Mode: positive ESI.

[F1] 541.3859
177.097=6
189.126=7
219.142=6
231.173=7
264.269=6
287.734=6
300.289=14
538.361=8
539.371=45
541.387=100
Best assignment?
Tentative composition C34H53O5+. This scan alone may not settle the call. Retention time: 649 s.

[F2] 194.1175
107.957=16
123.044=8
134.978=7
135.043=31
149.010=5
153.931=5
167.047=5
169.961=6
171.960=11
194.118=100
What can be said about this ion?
Likely formula C11H15NO2 ([M+H]+, ion C11H16NO2+). Retention time: 648 s.

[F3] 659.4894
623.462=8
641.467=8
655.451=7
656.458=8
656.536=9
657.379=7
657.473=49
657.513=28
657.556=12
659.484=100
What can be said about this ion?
Tentative composition C40H67O7+. Retention time: 655 s.

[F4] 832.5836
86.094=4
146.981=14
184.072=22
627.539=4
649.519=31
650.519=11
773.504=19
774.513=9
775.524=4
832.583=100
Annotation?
Tentative composition C46H84NNaO8P+. (p = 0.61). Retention time: 637 s.
Peak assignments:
146.981: C2H5NaO4P+
649.519: C43H69O4+
773.504: C43H75NaO8P+ (loss of C3H9N)
774.513: C43H76NaO8P+•
775.524: C43H77NaO8P+ (loss of C3H7N)
832.583: C46H84NNaO8P+ precursor

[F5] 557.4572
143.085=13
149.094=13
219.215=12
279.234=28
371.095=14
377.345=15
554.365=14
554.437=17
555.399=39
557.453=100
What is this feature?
Tentative composition C36H61O4+. Retention time: 651 s.

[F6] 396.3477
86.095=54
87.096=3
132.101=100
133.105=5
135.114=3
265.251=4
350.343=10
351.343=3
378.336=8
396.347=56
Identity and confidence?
A weak lead: FA 18:1 amide of leucine, C24H45NO3, [M+H]+. This scan alone may not settle the call. (p = 0.69). Retention time: 632 s.
Peak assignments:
132.101: C6H14NO2+
265.251: C18H33O+
378.336: C24H44NO2+ (loss of H2O)
396.347: C24H46NO3+ precursor

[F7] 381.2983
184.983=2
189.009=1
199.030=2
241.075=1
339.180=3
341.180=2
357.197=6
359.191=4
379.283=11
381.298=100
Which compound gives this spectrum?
Tentative composition C21H42NaO4+. This scan alone may not settle the call. Retention time: 633 s.

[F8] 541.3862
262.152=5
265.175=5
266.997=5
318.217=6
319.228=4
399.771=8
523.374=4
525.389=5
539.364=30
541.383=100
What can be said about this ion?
Precursor loses H2O to 523.374. No confident formula. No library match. Retention time: 637 s.

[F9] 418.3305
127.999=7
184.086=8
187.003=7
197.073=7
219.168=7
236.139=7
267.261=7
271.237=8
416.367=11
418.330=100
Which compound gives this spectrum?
Tentative composition C26H44NO3+. This scan alone may not settle the call. Retention time: 637 s.

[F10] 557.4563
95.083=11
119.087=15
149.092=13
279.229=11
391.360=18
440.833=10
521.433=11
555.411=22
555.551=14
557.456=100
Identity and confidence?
Tentative composition C36H61O4+. This scan alone may not settle the call. Retention time: 652 s.

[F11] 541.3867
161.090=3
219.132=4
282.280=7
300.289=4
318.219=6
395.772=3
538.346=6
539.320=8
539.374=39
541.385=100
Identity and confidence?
Tentative composition C34H53O5+. This scan alone may not settle the call. Retention time: 652 s.

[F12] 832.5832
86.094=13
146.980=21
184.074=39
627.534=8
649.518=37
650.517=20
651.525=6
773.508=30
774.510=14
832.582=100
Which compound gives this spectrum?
Tentative composition C46H84NNaO8P+. Class: Glycerophospholipids. (p = 0.61). Retention time: 636 s.
Peak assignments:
184.074: C5H15NO4P+
627.534: C41H71O4+
773.508: C43H75NaO8P+ (loss of C3H9N)
832.582: C46H84NNaO8P+ precursor

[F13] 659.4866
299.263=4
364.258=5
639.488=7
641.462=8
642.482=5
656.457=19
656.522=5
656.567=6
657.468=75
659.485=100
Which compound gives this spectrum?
Tentative composition C40H67O7+. This scan alone may not settle the call. Retention time: 649 s.

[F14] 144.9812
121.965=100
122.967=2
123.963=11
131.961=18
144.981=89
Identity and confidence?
Likely inorganic or metal-containing ion. (p = 0.80). Retention time: 633 s.

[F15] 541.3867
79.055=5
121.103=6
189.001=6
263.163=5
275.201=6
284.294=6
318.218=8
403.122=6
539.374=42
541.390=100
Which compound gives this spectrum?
Tentative composition C34H53O5+. This scan alone may not settle the call. Retention time: 651 s.

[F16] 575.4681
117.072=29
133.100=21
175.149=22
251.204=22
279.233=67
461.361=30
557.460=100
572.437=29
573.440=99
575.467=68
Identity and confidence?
Tentative composition C36H63O5+. Some main peaks are unassigned, so the spectrum may be mixed. Retention time: 652 s.

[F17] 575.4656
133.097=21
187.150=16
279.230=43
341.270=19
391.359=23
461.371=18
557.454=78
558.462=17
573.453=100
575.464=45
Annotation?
Tentative composition C36H63O5+. Retention time: 654 s.

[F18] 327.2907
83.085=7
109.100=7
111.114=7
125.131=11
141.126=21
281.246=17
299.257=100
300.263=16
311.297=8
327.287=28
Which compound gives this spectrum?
Likely formula C20H38O3 ([M+H]+, ion C20H39O3+). This scan alone may not settle the call. (p = 0.78). Retention time: 642 s.
Peak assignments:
83.085: C6H11+
109.100: C8H13+
125.131: C9H17+
141.126: C9H17O+
281.246: C18H33O2+ (loss of C2H6O)
299.257: C18H35O3+ (loss of C2H4)
327.287: C20H39O3+ precursor

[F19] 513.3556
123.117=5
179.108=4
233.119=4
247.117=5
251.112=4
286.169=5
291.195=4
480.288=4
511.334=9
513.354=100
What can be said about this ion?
Tentative composition C30H50NaO5+. This scan alone may not settle the call. Retention time: 640 s.

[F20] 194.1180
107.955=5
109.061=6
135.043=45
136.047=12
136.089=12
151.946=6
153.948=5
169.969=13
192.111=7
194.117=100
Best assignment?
Tentative composition C11H16NO2+. Retention time: 650 s.

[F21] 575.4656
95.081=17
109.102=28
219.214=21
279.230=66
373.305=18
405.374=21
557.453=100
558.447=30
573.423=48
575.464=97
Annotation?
Tentative composition C36H63O5+. This scan alone may not settle the call. Retention time: 655 s.

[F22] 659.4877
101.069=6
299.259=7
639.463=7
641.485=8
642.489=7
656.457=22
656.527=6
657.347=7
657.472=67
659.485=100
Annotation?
Tentative composition C40H67O7+. Retention time: 646 s.

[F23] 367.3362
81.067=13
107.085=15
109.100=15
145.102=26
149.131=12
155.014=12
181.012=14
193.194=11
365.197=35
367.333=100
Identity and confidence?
Tentative composition C27H43+. This scan alone may not settle the call. Retention time: 650 s.

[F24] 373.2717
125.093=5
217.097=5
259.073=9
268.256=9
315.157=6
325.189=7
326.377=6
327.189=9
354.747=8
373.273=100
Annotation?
Tentative composition C24H37O3+. This scan alone may not settle the call. Retention time: 645 s.

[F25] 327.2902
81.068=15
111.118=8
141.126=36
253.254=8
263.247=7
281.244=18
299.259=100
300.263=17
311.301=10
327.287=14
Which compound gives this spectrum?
Likely formula C20H38O3 ([M+H]+, ion C20H39O3+). This scan alone may not settle the call. (p = 0.78). Retention time: 640 s.
Peak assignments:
299.259: C18H35O3+ (loss of C2H4)
327.287: C20H39O3+ precursor

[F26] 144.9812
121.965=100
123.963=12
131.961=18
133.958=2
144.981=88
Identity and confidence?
Likely inorganic or metal-containing ion. (p = 0.80). Retention time: 632 s.

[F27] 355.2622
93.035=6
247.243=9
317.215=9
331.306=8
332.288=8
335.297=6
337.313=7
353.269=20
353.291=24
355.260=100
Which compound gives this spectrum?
Tentative composition C22H36NaO2+. Another ion of the same compound would help confirm this. Retention time: 636 s.

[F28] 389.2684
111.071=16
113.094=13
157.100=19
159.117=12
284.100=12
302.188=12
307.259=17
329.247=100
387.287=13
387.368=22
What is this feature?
Tentative composition C24H37O4+. (p = 0.70). Retention time: 649 s.
Peak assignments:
157.100: C12H13+
159.117: C12H15+
302.188: C19H26O3+•
329.247: C22H33O2+ (loss of C2H4O2)
Candidates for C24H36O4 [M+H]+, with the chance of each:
CC(=O)OC1CCC2(C)C3CCC4(C)C(C(C)=O)CCC4C3CC3(C)OC32C1 0.05
C=C1CC2C(CCC3(C)C2CCC32OCCO2)C2(C)CCC(OC(C)=O)CC12 0.04
CC(=O)OC1CCC2(C)C(CCC3C4CC(C)C(C(C)=O)C4(C)CC(=O)C32)C1 0.04
not listed 0.87

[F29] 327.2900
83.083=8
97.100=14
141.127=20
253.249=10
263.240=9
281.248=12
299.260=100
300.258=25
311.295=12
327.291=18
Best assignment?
Ion formula C20H39O3+; adduct and structure open. This scan alone may not settle the call. Retention time: 641 s.

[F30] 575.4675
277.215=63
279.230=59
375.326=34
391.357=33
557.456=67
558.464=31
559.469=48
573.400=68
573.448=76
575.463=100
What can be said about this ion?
Ion formula C36H63O5+; adduct and structure open. Retention time: 653 s.

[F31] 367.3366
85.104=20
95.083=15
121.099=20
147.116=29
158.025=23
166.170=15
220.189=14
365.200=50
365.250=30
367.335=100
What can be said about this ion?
Tentative composition C27H43+. This scan alone may not settle the call. Some main peaks are unassigned, so the spectrum may be mixed. Retention time: 651 s.

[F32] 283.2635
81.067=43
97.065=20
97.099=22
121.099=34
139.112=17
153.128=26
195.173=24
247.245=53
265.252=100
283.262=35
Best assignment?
Ion formula C18H35O2+; adduct and structure open. Retention time: 633 s.

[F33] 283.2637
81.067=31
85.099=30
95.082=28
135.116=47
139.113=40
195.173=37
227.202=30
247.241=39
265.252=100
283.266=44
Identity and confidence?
Ion formula C18H35O2+; adduct and structure open. Retention time: 632 s.

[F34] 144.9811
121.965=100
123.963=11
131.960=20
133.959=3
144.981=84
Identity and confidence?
Likely inorganic or metal-containing ion. (p = 0.80). Retention time: 634 s.

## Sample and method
Organism: Mus musculus
Mass spectrometer: maXis
Preparation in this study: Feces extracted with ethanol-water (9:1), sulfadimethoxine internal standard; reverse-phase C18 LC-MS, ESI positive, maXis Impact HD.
Health: NASH, obesity, no IgA
Material: feces
Method: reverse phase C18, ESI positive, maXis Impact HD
Strain: C57Bl/6
Time: 6 months
Genotype: Iga knockout
Treatment: high-fat diet
Antibiotics: none
Extract: ethanol-water (9:1)
Data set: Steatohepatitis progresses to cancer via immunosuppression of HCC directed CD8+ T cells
